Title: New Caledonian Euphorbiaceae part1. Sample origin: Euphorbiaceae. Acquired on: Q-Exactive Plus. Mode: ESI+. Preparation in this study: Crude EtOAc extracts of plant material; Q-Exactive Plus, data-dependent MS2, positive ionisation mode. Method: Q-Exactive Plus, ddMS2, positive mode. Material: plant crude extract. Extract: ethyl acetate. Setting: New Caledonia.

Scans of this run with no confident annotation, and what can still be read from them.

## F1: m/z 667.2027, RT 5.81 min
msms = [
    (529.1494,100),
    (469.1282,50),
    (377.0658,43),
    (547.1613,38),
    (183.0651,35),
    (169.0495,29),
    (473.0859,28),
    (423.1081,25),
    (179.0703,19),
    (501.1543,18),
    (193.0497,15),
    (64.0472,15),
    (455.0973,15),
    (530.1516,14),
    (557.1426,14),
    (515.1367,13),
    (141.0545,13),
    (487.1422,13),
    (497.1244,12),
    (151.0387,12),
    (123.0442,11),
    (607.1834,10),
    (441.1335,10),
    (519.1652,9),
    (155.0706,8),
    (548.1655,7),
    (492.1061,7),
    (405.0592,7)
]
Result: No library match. No confident formula. Low-mass fragments fit 155.0706 C8H11O3+, 123.0442 C7H7O2+.

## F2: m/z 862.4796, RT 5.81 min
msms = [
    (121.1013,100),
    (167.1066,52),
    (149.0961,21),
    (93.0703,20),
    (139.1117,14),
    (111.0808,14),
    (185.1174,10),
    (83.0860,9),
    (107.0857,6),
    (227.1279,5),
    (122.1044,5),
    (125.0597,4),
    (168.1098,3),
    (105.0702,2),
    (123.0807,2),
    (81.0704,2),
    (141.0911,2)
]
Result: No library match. No confident formula. Low-mass fragments fit 111.0808 C7H11O+, 107.0857 C8H11+, 93.0703 C7H9+, 83.0860 C6H11+.

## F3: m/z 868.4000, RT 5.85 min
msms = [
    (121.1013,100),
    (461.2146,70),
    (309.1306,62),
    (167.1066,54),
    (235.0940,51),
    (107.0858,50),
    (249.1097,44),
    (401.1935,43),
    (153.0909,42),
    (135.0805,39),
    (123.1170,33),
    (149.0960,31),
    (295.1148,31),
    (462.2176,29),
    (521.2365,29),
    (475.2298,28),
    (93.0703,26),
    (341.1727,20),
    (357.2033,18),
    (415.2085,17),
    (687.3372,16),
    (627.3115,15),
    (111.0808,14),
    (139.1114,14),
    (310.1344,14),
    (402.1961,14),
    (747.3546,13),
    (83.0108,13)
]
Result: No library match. No confident formula. Low-mass fragments fit 111.0808 C7H11O+, 107.0858 C8H11+, 93.0703 C7H9+.

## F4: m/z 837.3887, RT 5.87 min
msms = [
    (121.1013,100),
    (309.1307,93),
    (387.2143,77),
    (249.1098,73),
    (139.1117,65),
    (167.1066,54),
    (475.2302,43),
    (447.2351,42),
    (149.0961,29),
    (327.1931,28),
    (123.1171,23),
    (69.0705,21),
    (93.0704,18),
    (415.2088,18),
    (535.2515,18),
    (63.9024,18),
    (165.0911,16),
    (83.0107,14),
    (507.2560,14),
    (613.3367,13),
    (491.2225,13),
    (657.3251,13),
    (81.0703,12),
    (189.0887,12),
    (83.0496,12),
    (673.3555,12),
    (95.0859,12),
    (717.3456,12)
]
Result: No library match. No confident formula. Low-mass fragments fit 95.0859 C7H11+, 93.0704 C7H9+, 83.0496 C5H7O+, 81.0703 C6H9+, 69.0705 C5H9+.

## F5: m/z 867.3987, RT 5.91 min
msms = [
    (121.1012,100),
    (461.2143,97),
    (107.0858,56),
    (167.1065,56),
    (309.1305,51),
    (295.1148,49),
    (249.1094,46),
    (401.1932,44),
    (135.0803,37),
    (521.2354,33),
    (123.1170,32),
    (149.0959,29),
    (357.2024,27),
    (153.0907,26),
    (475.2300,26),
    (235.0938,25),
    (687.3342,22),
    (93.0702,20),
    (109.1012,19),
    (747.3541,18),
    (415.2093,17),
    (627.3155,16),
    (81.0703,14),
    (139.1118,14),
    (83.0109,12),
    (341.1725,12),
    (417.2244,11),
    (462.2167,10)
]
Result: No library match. No confident formula. Low-mass fragments fit 109.1012 C8H13+, 107.0858 C8H11+, 93.0702 C7H9+, 81.0703 C6H9+.

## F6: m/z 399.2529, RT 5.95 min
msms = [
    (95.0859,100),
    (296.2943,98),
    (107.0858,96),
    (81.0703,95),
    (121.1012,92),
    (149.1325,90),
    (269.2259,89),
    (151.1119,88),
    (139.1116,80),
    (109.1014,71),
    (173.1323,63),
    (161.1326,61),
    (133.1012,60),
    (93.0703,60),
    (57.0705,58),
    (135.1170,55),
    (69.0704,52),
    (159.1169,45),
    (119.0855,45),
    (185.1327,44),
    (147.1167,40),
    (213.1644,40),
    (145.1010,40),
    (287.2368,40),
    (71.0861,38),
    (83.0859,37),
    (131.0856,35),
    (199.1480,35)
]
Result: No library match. No confident formula. Low-mass fragments fit 173.1323 C13H17+, 161.1326 C12H17+, 159.1169 C12H15+, 151.1119 C10H15O+, 149.1325 C11H17+, 147.1167 C11H15+, 145.1010 C11H13+, 131.0856 C10H11+, 119.0855 C9H11+, 109.1014 C8H13+, 107.0858 C8H11+, 95.0859 C7H11+, 93.0703 C7H9+, 83.0859 C6H11+, 81.0703 C6H9+, 71.0861 C5H11+, 69.0704 C5H9+, 57.0705 C4H9+.

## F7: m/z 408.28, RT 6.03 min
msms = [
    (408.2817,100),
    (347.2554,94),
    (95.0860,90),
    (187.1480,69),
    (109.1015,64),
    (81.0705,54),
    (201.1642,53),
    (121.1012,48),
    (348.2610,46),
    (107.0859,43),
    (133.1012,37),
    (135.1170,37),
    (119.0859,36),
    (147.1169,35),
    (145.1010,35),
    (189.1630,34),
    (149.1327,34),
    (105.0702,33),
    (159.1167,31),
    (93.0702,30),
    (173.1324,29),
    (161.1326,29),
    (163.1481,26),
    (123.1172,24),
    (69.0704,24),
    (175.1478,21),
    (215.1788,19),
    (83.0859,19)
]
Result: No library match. No confident formula. Low-mass fragments fit 173.1324 C13H17+, 163.1481 C12H19+, 161.1326 C12H17+, 159.1167 C12H15+, 149.1327 C11H17+, 147.1169 C11H15+, 145.1010 C11H13+, 119.0859 C9H11+, 109.1015 C8H13+, 107.0859 C8H11+, 105.0702 C8H9+, 95.0860 C7H11+, 93.0702 C7H9+, 83.0859 C6H11+, 81.0705 C6H9+, 69.0704 C5H9+.

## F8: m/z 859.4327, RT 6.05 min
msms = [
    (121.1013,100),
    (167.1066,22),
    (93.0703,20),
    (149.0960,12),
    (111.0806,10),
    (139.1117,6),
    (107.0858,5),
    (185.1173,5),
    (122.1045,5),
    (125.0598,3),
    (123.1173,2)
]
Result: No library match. No confident formula. Low-mass fragments fit 111.0806 C7H11O+, 107.0858 C8H11+, 93.0703 C7H9+.

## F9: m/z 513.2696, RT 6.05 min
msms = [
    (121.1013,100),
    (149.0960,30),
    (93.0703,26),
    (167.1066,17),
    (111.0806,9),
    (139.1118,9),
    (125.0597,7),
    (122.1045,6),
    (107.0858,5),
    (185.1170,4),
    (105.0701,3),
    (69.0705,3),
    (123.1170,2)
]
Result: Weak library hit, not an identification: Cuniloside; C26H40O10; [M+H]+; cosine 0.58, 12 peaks. No confident formula. Low-mass fragments fit 111.0806 C7H11O+, 107.0858 C8H11+, 93.0703 C7H9+.

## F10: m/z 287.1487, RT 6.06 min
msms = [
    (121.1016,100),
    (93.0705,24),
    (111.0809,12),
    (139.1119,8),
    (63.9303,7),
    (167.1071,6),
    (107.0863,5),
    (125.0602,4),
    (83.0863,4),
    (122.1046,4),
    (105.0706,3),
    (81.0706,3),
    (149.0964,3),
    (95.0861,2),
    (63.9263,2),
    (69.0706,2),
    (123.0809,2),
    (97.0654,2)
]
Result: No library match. No confident formula. Low-mass fragments fit 139.1119 C9H15O+, 111.0809 C7H11O+, 107.0863 C8H11+, 93.0705 C7H9+.

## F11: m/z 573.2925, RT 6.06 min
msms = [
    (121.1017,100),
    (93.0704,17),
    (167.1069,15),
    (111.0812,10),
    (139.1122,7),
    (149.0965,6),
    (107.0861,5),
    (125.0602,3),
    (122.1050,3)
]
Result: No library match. No confident formula. Low-mass fragments fit 149.0965 C10H13O+, 139.1122 C9H15O+, 111.0812 C7H11O+, 107.0861 C8H11+, 93.0704 C7H9+.

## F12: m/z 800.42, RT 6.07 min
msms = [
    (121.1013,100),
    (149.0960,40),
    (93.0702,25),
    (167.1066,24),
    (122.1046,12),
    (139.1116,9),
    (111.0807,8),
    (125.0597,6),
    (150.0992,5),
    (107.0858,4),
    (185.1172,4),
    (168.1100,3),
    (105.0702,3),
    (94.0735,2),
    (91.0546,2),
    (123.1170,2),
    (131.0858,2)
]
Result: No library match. No confident formula. Low-mass fragments fit 111.0807 C7H11O+, 93.0702 C7H9+.

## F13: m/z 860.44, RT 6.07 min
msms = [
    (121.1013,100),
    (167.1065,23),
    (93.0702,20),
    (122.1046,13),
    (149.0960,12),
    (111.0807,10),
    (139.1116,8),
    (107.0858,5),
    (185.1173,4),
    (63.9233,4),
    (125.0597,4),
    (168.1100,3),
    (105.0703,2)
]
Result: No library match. No confident formula. Low-mass fragments fit 111.0807 C7H11O+, 107.0858 C8H11+, 93.0702 C7H9+.

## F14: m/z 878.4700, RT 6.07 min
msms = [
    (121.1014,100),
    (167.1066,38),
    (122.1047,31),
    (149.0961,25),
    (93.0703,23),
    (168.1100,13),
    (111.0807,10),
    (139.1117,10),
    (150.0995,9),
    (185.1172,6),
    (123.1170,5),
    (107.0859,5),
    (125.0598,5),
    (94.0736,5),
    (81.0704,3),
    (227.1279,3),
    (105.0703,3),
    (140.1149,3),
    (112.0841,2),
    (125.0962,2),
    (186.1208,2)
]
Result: Tentative composition C42H70NO18+. What was isolated is the M+2 isotope of that ion.

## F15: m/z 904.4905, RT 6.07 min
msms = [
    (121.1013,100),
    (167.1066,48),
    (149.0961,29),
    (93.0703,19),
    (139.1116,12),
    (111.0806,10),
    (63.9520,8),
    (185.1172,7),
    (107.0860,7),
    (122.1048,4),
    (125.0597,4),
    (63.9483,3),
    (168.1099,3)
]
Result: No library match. No confident formula. Low-mass fragments fit 111.0806 C7H11O+, 107.0860 C8H11+, 93.0703 C7H9+.

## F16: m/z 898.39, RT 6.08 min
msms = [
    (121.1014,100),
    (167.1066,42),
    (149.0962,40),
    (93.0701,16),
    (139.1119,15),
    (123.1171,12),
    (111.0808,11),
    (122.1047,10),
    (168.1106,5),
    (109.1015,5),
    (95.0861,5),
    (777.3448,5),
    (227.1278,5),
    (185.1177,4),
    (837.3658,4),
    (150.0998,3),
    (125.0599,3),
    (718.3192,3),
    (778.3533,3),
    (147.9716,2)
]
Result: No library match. No confident formula. Low-mass fragments fit 139.1119 C9H15O+, 111.0808 C7H11O+, 93.0701 C7H9+.

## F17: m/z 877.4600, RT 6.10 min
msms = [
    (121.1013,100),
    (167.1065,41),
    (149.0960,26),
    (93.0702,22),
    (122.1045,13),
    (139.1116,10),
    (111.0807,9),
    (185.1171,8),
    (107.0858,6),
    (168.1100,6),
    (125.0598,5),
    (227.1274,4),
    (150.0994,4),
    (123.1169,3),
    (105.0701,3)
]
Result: C42H70NO18+; most likely C42H66O18 as [M+NH4]+. No structure assigned. What was isolated is the M+1 isotope of that ion.

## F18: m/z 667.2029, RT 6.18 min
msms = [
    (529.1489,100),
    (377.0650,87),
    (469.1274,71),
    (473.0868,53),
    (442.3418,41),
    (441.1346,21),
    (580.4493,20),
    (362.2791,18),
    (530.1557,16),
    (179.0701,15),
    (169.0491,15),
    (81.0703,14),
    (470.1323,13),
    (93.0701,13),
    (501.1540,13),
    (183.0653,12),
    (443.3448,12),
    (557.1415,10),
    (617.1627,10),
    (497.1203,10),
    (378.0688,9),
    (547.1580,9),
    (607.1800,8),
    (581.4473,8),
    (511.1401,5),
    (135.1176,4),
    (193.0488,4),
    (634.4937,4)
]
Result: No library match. No confident formula. Low-mass fragments fit 93.0701 C7H9+, 81.0703 C6H9+.

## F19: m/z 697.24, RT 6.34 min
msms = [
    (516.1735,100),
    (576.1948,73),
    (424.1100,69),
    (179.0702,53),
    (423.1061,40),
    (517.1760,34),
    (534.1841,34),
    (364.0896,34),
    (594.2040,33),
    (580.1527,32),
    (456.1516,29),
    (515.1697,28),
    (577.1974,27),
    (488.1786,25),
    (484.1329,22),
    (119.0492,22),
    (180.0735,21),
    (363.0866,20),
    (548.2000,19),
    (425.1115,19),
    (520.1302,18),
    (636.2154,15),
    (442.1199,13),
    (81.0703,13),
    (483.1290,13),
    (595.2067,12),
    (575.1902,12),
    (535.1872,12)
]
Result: Tentative composition C36H39O14+. What was isolated is the M+2 isotope of that ion.
